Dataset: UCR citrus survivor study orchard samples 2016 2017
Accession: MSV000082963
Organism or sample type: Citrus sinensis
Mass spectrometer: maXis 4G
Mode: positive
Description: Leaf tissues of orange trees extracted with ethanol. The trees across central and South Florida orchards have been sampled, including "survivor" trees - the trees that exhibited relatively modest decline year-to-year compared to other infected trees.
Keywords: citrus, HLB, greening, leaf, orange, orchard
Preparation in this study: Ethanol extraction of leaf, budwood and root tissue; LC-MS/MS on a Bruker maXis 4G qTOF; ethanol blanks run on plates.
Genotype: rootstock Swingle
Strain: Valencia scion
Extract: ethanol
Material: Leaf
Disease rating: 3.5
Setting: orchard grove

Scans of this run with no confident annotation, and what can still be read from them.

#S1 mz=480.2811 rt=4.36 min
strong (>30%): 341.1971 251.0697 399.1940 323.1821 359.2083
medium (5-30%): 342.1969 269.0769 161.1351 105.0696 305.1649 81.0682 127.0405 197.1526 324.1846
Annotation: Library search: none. No formula scored well. By mass alone: 105.0696 C8H9+.

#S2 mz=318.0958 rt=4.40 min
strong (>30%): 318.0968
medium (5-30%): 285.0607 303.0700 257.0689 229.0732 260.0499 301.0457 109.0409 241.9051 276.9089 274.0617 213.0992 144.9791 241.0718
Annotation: Ion formula C16H16NO6+; adduct and structure open. This scan alone may not settle the call.

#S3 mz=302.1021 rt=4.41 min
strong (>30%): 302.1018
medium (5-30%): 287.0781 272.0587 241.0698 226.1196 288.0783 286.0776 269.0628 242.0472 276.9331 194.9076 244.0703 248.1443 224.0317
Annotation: Tentative composition C16H16NO5+. Much of the strong signal is not assigned to this ion.

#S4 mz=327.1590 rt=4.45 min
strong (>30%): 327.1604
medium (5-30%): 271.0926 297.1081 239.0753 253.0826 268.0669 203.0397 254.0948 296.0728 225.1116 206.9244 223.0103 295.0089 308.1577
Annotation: Tentative composition C20H23O4+.

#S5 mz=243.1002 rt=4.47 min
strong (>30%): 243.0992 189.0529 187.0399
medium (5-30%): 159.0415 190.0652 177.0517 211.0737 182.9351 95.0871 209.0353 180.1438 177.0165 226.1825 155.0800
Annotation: Ion formula C15H15O3+; adduct and structure open. This scan alone may not settle the call.

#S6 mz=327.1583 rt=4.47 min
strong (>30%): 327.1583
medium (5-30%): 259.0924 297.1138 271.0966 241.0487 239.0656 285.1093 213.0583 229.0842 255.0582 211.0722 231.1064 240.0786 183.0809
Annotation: Ion C20H23O4+, likely [M+H]+ of C20H22O4; structure open.

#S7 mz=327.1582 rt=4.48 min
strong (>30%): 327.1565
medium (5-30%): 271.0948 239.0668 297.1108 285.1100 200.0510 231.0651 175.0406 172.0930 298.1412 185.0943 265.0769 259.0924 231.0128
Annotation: Tentative composition C20H23O4+.

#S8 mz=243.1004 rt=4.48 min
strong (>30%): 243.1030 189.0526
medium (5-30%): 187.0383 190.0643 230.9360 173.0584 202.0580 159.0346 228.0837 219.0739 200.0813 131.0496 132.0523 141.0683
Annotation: Tentative composition C15H15O3+.

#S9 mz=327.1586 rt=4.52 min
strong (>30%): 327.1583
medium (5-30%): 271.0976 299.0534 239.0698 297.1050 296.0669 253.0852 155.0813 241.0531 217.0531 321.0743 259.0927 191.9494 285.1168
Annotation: Tentative composition C20H23O4+.

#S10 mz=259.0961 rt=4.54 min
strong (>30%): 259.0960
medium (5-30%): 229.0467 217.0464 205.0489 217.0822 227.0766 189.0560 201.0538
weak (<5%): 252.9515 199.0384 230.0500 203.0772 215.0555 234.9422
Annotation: Ion formula C15H15O4+; adduct and structure open.

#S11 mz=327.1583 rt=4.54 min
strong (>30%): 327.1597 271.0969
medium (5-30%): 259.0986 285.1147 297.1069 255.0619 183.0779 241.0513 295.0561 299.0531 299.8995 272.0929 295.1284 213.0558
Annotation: Ion C20H23O4+, likely [M+H]+ of C20H22O4; structure open.

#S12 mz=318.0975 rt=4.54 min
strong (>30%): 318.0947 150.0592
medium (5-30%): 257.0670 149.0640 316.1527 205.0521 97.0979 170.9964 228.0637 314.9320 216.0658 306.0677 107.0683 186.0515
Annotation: Ion formula C16H16NO6+; adduct and structure open. This scan alone may not settle the call.

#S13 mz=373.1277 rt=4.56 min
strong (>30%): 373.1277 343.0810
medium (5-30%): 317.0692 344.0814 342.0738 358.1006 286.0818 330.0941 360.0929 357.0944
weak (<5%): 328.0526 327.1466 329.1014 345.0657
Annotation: Ion C20H21O7+, likely [M+H]+ of C20H20O7; structure open.
Assigned peaks: 373.1277 precursor | 357.0944 C19H17O7+ (loss of CH4) | 343.0810 C18H15O7+ (loss of C2H6) | 329.1014 C18H17O6+ (loss of C2H4O)

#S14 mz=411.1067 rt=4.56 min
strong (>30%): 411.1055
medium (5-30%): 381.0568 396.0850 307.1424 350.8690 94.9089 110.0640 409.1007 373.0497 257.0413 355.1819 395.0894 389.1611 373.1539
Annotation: Tentative composition C20H20NaO8+. This scan alone may not settle the call.

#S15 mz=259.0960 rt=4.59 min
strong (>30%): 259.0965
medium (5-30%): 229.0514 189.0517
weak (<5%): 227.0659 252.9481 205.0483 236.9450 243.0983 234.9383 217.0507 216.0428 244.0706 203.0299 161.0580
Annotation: Ion formula C15H15O4+; adduct and structure open.

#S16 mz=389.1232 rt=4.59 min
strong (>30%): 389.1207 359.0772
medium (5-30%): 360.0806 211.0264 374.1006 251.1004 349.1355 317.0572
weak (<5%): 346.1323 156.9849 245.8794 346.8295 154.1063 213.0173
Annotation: Ion C20H21O8+, likely [M+H]+ of C20H20O8; structure open.
Assigned peaks: 389.1207 precursor | 359.0772 C18H15O8+ (loss of C2H6)

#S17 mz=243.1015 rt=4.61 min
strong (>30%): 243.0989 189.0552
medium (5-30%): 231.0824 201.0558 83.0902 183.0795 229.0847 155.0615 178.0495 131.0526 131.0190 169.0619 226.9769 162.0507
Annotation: Ion formula C15H15O3+; adduct and structure open.

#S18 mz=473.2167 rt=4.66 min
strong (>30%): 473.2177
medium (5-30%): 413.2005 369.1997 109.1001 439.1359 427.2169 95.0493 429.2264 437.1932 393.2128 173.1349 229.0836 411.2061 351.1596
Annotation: Tentative composition C26H33O8+. This scan alone may not settle the call.

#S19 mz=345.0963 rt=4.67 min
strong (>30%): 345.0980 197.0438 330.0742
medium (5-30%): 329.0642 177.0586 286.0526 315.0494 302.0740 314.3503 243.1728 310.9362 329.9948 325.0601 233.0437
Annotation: Tentative composition C18H17O7+.

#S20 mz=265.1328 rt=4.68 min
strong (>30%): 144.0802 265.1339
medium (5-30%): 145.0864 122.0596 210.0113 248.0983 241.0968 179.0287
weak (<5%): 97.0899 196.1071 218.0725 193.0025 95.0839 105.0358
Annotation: Ion C17H17N2O+, likely [M+H]+ of C17H16N2O; structure open. This scan alone may not settle the call.
Assigned peaks: 265.1339 precursor | 144.0802 C10H10N+ (loss of C7H7NO) | 122.0596 C7H8NO+ (loss of C10H9N)
Structure candidates for C17H16N2O [M+H]+, most likely first: N-[2-(1H-indol-3-yl)ethyl]benzamide, O=C(NCCc1c[nH]c2ccccc12)c1ccccc1 (35%) | something else (65%)

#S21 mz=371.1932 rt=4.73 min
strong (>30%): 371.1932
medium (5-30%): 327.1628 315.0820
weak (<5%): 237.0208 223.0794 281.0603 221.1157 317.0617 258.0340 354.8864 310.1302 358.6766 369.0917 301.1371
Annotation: Tentative composition C19H28N2NaO4+. Another ion of the same compound would help confirm this.

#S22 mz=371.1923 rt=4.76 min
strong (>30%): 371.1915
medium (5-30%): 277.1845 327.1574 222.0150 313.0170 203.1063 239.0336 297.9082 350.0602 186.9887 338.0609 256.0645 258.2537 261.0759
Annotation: Ion formula C19H28N2NaO4+; adduct and structure open. Another ion of the same compound would help confirm this.

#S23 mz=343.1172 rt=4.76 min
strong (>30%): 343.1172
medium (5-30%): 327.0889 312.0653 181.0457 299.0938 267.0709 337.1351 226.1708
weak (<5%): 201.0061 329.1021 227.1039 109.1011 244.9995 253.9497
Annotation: Tentative composition C19H19O6+. This scan alone may not settle the call.

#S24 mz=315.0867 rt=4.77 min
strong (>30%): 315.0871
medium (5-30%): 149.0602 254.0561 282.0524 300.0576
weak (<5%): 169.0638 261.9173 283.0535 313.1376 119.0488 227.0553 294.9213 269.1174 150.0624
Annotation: Ion C17H15O6+, likely [M+H]+ of C17H14O6; structure open.

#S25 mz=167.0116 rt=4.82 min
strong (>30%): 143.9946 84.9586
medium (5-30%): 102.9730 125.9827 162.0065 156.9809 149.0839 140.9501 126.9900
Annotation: Reads as inorganic or metal-containing ion.

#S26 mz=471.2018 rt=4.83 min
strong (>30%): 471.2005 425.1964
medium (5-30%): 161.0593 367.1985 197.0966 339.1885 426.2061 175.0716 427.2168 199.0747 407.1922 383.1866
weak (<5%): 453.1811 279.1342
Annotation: Likely Limonin, CC1(C)OC2CC(=O)OCC23C1CC(=O)C1(C)C3CCC2(C)C(c3ccoc3)OC(=O)C3OC321 or a close isomer (C26H30O8, [M+H]+).
Assigned peaks: 471.2005 precursor | 425.1964 C25H29O6+ (loss of CH2O2) | 383.1866 C23H27O5+ (loss of C3H4O3) | 199.0747 C13H11O2+ | 197.0966 C14H13O+ | 161.0593 C10H9O2+
Structure candidates for C26H30O8 [M+H]+, most likely first: Limonin, CC1(C)OC2CC(=O)OCC23C1CC(=O)C1(C)C3CCC2(C)C(c3ccoc3)OC(=O)C3OC321 (32%) | CC1(O)CC2CC(=O)OCC23C1CC(=O)C1(C)C3CCC2(C)C(c3ccoc3)OC(=O)C3OC321 (11%) | CC1(C)OC2CC(=O)OCC23C1CC(=O)C1(C)C3CCC2(C)C(c3ccco3)OC(=O)C3OC321 (9%) | CC1(C)OC2CCC(=O)OC23C1CC(=O)C1(C)C3CCC2(C)C(c3ccoc3)OC(=O)C3OC321 (4%) | something else (44%)

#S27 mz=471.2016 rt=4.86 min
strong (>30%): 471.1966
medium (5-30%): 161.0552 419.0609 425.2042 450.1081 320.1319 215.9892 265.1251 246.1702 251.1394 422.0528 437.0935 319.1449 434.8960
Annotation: Ion formula C26H31O8+; adduct and structure open. This scan alone may not settle the call. Much of the strong signal is not assigned to this ion.

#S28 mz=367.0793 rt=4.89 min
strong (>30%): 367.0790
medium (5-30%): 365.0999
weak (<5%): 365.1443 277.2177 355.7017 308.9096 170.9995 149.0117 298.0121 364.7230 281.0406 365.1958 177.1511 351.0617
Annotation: Tentative composition C18H16NaO7+. This scan alone may not settle the call.

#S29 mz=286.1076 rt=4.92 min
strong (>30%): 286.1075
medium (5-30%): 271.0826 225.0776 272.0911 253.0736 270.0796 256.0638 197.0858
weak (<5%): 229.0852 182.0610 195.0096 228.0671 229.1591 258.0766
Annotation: Ion C16H16NO4+, likely [M+H]+ of C16H15NO4; structure open.
Assigned peaks: 286.1075 precursor | 272.0911 C15H14NO4+ (loss of CH2) | 258.0766 C14H12NO4+ (loss of C2H4) | 229.0852 C14H13O3+ (loss of C2H3NO) | 228.0671 C13H10NO3+ (loss of C3H6O) | 182.0610 C12H8NO+ (loss of C4H8O3)
Structure candidates for C16H15NO4 [M+H]+, most likely first: Arborinine, COc1cc2c(c(O)c1OC)c(=O)c1ccccc1n2C (19%) | 2-hydroxy-1,3-dimethoxy-10-methylacridin-9-one, COc1cc2c(c(OC)c1O)c(=O)c1ccccc1n2C (15%) | 1-Hydroxy-3,4-dimethoxy-10-methylacridan-9-one, COc1cc(O)c2c(=O)c3ccccc3n(C)c2c1OC (5%) | something else (61%)
